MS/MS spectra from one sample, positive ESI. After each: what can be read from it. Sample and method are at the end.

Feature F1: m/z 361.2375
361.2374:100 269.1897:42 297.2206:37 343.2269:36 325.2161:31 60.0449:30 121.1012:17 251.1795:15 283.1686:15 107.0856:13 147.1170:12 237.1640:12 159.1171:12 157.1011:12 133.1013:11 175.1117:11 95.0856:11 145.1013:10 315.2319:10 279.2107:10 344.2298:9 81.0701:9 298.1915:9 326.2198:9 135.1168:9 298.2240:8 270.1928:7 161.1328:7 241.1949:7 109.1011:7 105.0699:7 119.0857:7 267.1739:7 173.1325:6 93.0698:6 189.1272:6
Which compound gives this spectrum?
C22H33O4+; most likely C22H32O4 as [M+H]+. No structure assigned. RT = 222 s.
Peak formulas, by exact mass: m/z 361.2374 C22H33O4+ (precursor) | m/z 343.2269 C22H31O3+ (H2O lost) | m/z 325.2161 C22H29O2+ (2 H2O lost) | m/z 315.2319 C21H31O2+ (CH2O2 lost) | m/z 298.1915 C20H26O2+• | m/z 297.2206 C21H29O+ (CH2O2 + H2O lost) | m/z 283.1686 C19H23O2+ (C3H10O2 lost) | m/z 279.2107 C21H27+ (CH6O4 lost) | m/z 269.1897 C19H25O+ (C3H8O3 lost) | m/z 267.1739 C19H23O+ (C3H10O3 lost) | m/z 251.1795 C19H23+ | m/z 241.1949 C18H25+ | m/z 189.1272 C13H17O+ | m/z 175.1117 C12H15O+ | m/z 173.1325 C13H17+ | m/z 161.1328 C12H17+ | m/z 159.1171 C12H15+ | m/z 157.1011 C12H13+ | m/z 147.1170 C11H15+ | m/z 145.1013 C11H13+ | m/z 135.1168 C10H15+ | m/z 133.1013 C10H13+ | m/z 121.1012 C9H13+ | m/z 119.0857 C9H11+ | m/z 109.1011 C8H13+ | m/z 107.0856 C8H11+ | m/z 105.0699 C8H9+ | m/z 95.0856 C7H11+ | m/z 93.0698 C7H9+ | m/z 81.0701 C6H9+
Structure candidates for C22H32O4 [M+H]+, most likely first: CC(C(=O)O)C1CCC2C3CCC4CC5CCC4(C)C3(O5)C(=O)CC12C, p=0.09 | CC(C(=O)O)C1CCC2C3CCC4CC(=O)CCC4(C)C3C(=O)CC12C, p=0.04 | CC(C(=O)O)C1CCC2C3CC(=O)C4CC(=O)CCC4(C)C3CCC12C (in silico), p=0.03 | other, p=0.84

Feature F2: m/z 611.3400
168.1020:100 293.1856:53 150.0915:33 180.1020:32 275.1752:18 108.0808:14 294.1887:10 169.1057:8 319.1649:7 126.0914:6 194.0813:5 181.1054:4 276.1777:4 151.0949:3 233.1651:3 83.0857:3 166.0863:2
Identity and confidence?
Tentative composition C33H47N4O7+. RT = 230 s.
Peak formulas, by exact mass: m/z 319.1649 C17H23N2O4+ | m/z 293.1856 C16H25N2O3+ | m/z 275.1752 C16H23N2O2+ | m/z 194.0813 C10H12NO3+ | m/z 180.1020 C10H14NO2+ | m/z 168.1020 C9H14NO2+ | m/z 150.0915 C9H12NO+ | m/z 126.0914 C7H12NO+ | m/z 108.0808 C7H10N+

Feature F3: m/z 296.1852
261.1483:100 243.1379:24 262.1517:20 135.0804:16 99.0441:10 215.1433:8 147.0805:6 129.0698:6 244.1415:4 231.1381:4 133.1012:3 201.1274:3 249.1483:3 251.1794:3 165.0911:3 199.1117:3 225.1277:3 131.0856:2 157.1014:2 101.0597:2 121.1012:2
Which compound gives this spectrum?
Tentative composition C16H26NO4+. RT = 221 s.
Peak formulas, by exact mass: m/z 261.1483 C16H21O3+ (H2O + NH3 lost) | m/z 243.1379 C16H19O2+ (2 H2O + NH3 lost) | m/z 215.1433 C15H19O+ (CH7NO3 lost) | m/z 147.0805 C10H11O+ | m/z 135.0804 C9H11O+ | m/z 129.0698 C10H9+ | m/z 99.0441 C5H7O2+

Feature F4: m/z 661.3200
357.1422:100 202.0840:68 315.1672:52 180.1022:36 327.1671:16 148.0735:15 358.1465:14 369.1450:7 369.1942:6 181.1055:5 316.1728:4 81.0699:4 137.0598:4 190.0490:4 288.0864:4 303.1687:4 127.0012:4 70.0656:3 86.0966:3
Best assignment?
Tentative composition C34H46N4NaO8+. RT = 229 s.
Peak formulas, by exact mass: m/z 202.0840 C10H13NNaO2+ | m/z 180.1022 C10H14NO2+ | m/z 148.0735 C7H11NNaO+ | m/z 81.0699 C6H9+

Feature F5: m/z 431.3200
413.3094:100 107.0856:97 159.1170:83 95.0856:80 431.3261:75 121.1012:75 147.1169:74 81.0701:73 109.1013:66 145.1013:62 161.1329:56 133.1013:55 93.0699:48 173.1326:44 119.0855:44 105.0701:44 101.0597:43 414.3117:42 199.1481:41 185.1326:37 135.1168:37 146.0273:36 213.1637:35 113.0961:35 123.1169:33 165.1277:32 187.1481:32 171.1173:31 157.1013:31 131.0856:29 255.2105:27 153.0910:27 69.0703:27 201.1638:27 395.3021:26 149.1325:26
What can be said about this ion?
Tentative formulas, best first: C24H47O4S+ 0.28. Precursor loses H2O to 413.3094. Fragments with one fitting formula: 173.1326 C13H17+, 171.1173 C13H15+, 161.1329 C12H17+, 159.1170 C12H15+, 157.1013 C12H13+, 149.1325 C11H17+, 147.1169 C11H15+, 145.1013 C11H13+, 135.1168 C10H15+, 133.1013 C10H13+, 131.0856 C10H11+, 123.1169 C9H15+, 121.1012 C9H13+, 119.0855 C9H11+, 109.1013 C8H13+, 107.0856 C8H11+, 105.0701 C8H9+, 95.0856 C7H11+, 93.0699 C7H9+, 81.0701 C6H9+, 69.0703 C5H9+. RT = 227 s

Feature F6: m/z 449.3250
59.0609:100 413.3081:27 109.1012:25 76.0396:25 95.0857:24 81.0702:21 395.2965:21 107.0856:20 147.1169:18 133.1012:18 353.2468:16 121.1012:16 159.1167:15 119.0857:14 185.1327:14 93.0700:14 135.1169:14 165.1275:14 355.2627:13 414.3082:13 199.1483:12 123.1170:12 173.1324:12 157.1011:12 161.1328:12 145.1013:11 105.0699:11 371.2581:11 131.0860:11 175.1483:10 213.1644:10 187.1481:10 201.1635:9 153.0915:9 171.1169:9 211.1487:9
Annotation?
Tentative composition C27H45O5+. Likely class: Steroids and steroid derivatives. RT = 225 s.
Peak formulas, by exact mass: m/z 395.2965 C27H39O2+ (3 H2O lost) | m/z 371.2581 C24H35O3+ (C3H10O2 lost) | m/z 355.2627 C24H35O2+ (C3H10O3 lost) | m/z 353.2468 C24H33O2+ (C3H12O3 lost) | m/z 213.1644 C16H21+ | m/z 211.1487 C16H19+ | m/z 201.1635 C15H21+ | m/z 199.1483 C15H19+ | m/z 187.1481 C14H19+ | m/z 185.1327 C14H17+ | m/z 175.1483 C13H19+ | m/z 173.1324 C13H17+ | m/z 171.1169 C13H15+ | m/z 165.1275 C11H17O+ | m/z 161.1328 C12H17+ | m/z 159.1167 C12H15+ | m/z 157.1011 C12H13+ | m/z 153.0915 C9H13O2+ | m/z 147.1169 C11H15+ | m/z 145.1013 C11H13+ | m/z 135.1169 C10H15+ | m/z 133.1012 C10H13+ | m/z 131.0860 C10H11+ | m/z 123.1170 C9H15+ | m/z 121.1012 C9H13+ | m/z 119.0857 C9H11+ | m/z 109.1012 C8H13+ | m/z 107.0856 C8H11+ | m/z 105.0699 C8H9+ | m/z 95.0857 C7H11+ | m/z 93.0700 C7H9+ | m/z 81.0702 C6H9+

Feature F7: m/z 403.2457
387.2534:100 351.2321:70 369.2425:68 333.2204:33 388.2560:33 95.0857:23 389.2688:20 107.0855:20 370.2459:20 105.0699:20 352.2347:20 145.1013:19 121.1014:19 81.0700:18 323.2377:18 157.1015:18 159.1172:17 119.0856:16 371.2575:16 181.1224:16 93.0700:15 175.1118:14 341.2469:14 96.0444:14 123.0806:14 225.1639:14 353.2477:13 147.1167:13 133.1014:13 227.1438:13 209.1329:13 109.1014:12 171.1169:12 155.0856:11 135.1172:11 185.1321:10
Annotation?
Ion formula C24H35O5+; adduct and structure open. RT = 223 s

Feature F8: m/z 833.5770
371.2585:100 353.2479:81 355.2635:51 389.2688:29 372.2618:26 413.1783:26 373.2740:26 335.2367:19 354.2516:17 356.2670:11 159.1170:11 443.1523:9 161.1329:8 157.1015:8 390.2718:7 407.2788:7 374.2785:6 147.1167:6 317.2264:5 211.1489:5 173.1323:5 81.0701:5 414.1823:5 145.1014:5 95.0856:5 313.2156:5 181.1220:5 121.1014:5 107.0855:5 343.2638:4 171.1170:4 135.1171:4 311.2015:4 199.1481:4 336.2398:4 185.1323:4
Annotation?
Fragments with one fitting formula: 173.1323 C13H17+, 161.1329 C12H17+, 159.1170 C12H15+, 157.1015 C12H13+, 147.1167 C11H15+, 81.0701 C6H9+. RT = 221 s

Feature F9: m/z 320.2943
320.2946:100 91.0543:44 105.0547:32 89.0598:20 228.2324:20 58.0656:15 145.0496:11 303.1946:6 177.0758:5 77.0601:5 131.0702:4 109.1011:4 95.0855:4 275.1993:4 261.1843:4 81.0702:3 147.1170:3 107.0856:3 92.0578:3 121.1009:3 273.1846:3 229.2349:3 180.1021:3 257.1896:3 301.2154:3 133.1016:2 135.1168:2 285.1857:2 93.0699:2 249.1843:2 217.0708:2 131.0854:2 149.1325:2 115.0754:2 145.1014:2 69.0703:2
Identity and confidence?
Tentative composition C21H38NO+. RT = 229 s

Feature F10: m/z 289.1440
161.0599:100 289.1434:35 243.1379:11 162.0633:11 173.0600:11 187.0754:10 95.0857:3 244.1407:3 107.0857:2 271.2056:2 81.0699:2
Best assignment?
[M+H]+ of C17H20O4; best candidate, uncertain: CC1(C(=O)O)CCCC2(C)c3ccc(O)cc3C(=O)CC12. Likely class: Prenol lipids. RT = 225 s.
Peak formulas, by exact mass: m/z 289.1434 C17H21O4+ (precursor) | m/z 243.1379 C16H19O2+ (CH2O2 lost) | m/z 187.0754 C12H11O2+ | m/z 173.0600 C11H9O2+ | m/z 161.0599 C10H9O2+
Structure candidates for C17H20O4 [M+H]+, most likely first: CC1(C(=O)O)CCCC2(C)c3ccc(O)cc3C(=O)CC12, p=0.65 | CC1(C(=O)O)CCCC2(C)c3cc(O)ccc3C(=O)CC12 (in silico), p=0.03 | other, p=0.32

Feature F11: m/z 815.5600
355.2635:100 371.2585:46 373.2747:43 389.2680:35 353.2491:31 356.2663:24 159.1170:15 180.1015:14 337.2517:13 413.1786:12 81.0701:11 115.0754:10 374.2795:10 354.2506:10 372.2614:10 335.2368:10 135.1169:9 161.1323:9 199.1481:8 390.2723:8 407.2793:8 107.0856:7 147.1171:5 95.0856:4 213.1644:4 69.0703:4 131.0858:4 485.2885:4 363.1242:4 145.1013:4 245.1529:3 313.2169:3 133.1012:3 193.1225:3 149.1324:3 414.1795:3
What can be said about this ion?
Fragments with one fitting formula: 161.1323 C12H17+, 159.1170 C12H15+, 135.1169 C10H15+, 107.0856 C8H11+, 81.0701 C6H9+. RT = 226 s

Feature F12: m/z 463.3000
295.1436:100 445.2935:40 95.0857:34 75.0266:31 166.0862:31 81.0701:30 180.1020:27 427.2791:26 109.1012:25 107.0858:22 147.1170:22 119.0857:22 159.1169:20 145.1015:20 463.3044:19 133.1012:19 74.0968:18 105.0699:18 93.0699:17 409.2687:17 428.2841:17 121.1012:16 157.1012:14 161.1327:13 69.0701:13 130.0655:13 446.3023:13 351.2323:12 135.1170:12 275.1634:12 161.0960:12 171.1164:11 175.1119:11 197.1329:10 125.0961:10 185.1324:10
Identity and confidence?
Precursor loses 2 H2O to 427.2791, 3 H2O to 409.2687. Fragments with one fitting formula: 171.1164 C13H15+, 161.1327 C12H17+, 159.1169 C12H15+, 157.1012 C12H13+, 147.1170 C11H15+, 145.1015 C11H13+, 135.1170 C10H15+, 133.1012 C10H13+, 130.0655 C9H8N+, 121.1012 C9H13+, 119.0857 C9H11+, 109.1012 C8H13+, 107.0858 C8H11+, 105.0699 C8H9+, 95.0857 C7H11+, 93.0699 C7H9+, 81.0701 C6H9+, 74.0968 C4H12N+, 69.0701 C5H9+. RT = 223 s

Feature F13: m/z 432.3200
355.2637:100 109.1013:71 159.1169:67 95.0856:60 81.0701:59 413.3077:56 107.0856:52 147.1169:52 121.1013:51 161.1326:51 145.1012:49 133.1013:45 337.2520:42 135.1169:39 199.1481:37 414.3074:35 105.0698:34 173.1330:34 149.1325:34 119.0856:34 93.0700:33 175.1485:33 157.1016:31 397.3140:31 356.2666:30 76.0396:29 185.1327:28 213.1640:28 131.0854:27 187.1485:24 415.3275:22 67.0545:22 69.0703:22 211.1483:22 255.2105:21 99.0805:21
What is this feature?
Tentative composition C27H43O4+. What was isolated is the M+1 isotope of that ion. RT = 229 s

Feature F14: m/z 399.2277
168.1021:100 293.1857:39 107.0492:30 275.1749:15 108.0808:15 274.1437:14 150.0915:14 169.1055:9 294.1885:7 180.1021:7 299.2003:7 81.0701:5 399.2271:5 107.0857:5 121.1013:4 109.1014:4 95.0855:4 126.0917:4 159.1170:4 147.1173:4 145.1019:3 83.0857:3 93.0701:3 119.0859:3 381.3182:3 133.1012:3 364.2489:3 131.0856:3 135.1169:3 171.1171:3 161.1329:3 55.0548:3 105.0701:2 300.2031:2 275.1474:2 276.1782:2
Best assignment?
C23H31N2O4+; most likely C23H30N2O4 as [M+H]+. No structure assigned. RT = 221 s.
Peak formulas, by exact mass: m/z 399.2271 C23H31N2O4+ (precursor) | m/z 299.2003 C20H27O2+ | m/z 293.1857 C16H25N2O3+ | m/z 275.1749 C16H23N2O2+ | m/z 274.1437 C16H20NO3+ | m/z 180.1021 C10H14NO2+ | m/z 168.1021 C9H14NO2+ | m/z 150.0915 C9H12NO+ | m/z 121.1013 C9H13+ | m/z 109.1014 C8H13+ | m/z 108.0808 C7H10N+ | m/z 107.0857 C8H11+ | m/z 107.0492 C7H7O+ | m/z 95.0855 C7H11+ | m/z 81.0701 C6H9+

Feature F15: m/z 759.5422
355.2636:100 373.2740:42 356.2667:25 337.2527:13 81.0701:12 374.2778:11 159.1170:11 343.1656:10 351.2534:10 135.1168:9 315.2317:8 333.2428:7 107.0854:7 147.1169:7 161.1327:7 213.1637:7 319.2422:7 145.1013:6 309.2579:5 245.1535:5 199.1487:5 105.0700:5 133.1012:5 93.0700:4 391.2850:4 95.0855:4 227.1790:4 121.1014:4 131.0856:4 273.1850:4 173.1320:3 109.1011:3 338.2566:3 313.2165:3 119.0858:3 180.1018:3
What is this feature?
Fragments with one fitting formula: 161.1327 C12H17+, 159.1170 C12H15+, 147.1169 C11H15+, 145.1013 C11H13+, 135.1168 C10H15+, 107.0854 C8H11+, 81.0701 C6H9+. RT = 224 s

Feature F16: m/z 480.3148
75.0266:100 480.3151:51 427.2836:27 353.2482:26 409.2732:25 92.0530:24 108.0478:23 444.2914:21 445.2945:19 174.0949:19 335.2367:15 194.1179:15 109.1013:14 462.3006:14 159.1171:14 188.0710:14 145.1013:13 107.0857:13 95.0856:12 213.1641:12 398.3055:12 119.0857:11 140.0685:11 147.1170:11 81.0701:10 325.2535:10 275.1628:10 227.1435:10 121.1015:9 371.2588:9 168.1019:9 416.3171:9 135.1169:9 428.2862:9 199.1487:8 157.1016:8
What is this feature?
C27H46NO4S+; most likely C27H45NO4S as [M+H]+. No structure assigned. Likely class: Steroids and steroid derivatives. RT = 228 s.
Peak formulas, by exact mass: m/z 480.3151 C27H46NO4S+ (precursor) | m/z 444.2914 C27H42NO2S+ (2 H2O lost) | m/z 398.3055 C26H40NO2+ (CH6O2S lost) | m/z 371.2588 C24H35O3+ | m/z 353.2482 C24H33O2+ | m/z 335.2367 C24H31O+ | m/z 325.2535 C23H33O+ | m/z 275.1628 C17H23O3+ | m/z 227.1435 C16H19O+ | m/z 213.1641 C16H21+ | m/z 199.1487 C15H19+ | m/z 194.1179 C11H16NO2+ | m/z 188.0710 C11H10NO2+ | m/z 174.0949 C8H16NOS+ | m/z 168.1019 C9H14NO2+ | m/z 159.1171 C12H15+ | m/z 157.1016 C12H13+ | m/z 147.1170 C11H15+ | m/z 145.1013 C11H13+ | m/z 135.1169 C10H15+ | m/z 121.1015 C9H13+ | m/z 119.0857 C9H11+ | m/z 109.1013 C8H13+ | m/z 108.0478 C3H10NOS+ | m/z 107.0857 C8H11+ | m/z 95.0856 C7H11+ | m/z 92.0530 C3H10NS+ | m/z 81.0701 C6H9+ | m/z 75.0266 C3H7S+
Structure candidates for C27H45NO4S [M+H]+, most likely first: CSCCNC(=O)CCC(C)C1CCC2C3C(O)CC4CC(O)CCC4(C)C3CC(=O)C12C (in silico), p=0.11 | CSCCNC(=O)CCC(C)C1CCC2C3C(=O)C(O)C4CC(O)CCC4(C)C3CCC12C (in silico), p=0.05 | other, p=0.84

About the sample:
Sample origin: Rattus norvegicus
Mass spectrometer: Q Exactive
Material: feces
Project: ONR RatStudy
